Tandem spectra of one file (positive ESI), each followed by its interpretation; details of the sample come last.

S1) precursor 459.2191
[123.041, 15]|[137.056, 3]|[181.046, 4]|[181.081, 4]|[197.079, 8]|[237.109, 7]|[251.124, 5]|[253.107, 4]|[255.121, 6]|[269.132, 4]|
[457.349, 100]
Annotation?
Reads as magnesium adduct ion (MgC16H38N3O8Cl+). A better scan would help confirm this. RT = 11.1 min

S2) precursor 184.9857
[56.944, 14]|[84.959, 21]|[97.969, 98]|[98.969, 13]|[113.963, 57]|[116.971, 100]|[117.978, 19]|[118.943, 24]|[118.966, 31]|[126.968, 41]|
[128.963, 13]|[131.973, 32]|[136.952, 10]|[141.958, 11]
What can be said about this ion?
Reads as inorganic or metal-containing ion. RT = 12.2 min

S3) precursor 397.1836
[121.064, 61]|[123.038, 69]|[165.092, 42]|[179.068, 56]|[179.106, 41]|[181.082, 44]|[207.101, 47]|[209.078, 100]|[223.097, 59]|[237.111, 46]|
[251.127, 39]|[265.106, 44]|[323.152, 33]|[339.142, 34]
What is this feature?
Tentative composition C20H29O8+. A better scan would help confirm this. RT = 10.8 min.
Peak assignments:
- m/z 339.142 C17H23O7+ (C3H6O lost)
- m/z 265.106 C14H17O5+
- m/z 251.127 C14H19O4+
- m/z 223.097 C12H15O4+
- m/z 207.101 C12H15O3+
- m/z 179.106 C11H15O2+
- m/z 179.068 C10H11O3+
- m/z 121.064 C8H9O+

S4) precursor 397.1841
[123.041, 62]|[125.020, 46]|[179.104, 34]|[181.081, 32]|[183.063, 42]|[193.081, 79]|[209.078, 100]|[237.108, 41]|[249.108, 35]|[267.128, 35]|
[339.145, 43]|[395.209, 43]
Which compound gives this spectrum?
C20H29O8+; most likely C20H28O8 as [M+H]+. No structure assigned. Much of the strong signal is not assigned to this ion. RT = 11.0 min

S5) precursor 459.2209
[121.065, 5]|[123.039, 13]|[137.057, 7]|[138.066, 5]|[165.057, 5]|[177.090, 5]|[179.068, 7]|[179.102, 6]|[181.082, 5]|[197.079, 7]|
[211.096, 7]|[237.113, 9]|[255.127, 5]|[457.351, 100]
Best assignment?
Reads as magnesium adduct ion (MgC16H38N3O8Cl+). A better scan would help confirm this. RT = 11.1 min

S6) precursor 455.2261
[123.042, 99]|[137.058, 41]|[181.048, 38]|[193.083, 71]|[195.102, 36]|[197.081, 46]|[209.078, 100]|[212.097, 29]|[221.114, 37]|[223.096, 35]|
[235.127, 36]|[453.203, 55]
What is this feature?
Tentative composition C23H31N6O2S+. A better scan would help confirm this. RT = 10.8 min.
Peak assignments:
- m/z 235.127 C13H19N2S+
- m/z 221.114 C9H13N6O+
- m/z 193.083 C7H9N6O+

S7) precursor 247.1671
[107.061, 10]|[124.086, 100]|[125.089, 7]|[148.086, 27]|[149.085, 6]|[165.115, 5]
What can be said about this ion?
Tentative composition C12H19N6+. RT = 12.1 min.
Peak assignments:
- m/z 148.086 C8H10N3+ (C4H9N3 lost)
- m/z 124.086 C6H10N3+
- m/z 107.061 C6H7N2+

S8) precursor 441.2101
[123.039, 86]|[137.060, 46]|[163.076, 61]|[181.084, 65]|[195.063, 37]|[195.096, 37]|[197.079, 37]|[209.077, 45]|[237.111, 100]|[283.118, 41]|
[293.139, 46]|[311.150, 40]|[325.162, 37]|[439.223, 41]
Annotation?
C20H34NaO9+; most likely C20H34O9 as [M+Na]+. No structure assigned. A better scan would help confirm this. RT = 11.3 min.
Peak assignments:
- m/z 311.150 C16H23O6+
- m/z 283.118 C14H19O6+
- m/z 195.063 C8H12NaO4+
- m/z 163.076 C10H11O2+

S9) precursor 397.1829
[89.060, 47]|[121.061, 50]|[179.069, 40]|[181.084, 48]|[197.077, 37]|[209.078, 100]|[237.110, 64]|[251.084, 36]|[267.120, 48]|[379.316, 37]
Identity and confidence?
Tentative composition C20H29O8+. A better scan would help confirm this. Much of the strong signal is not assigned to this ion. RT = 11.1 min

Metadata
Mass spectrometer: maXis
Run details: run type: blank
Data set: Urine Storage Study 5.16.22
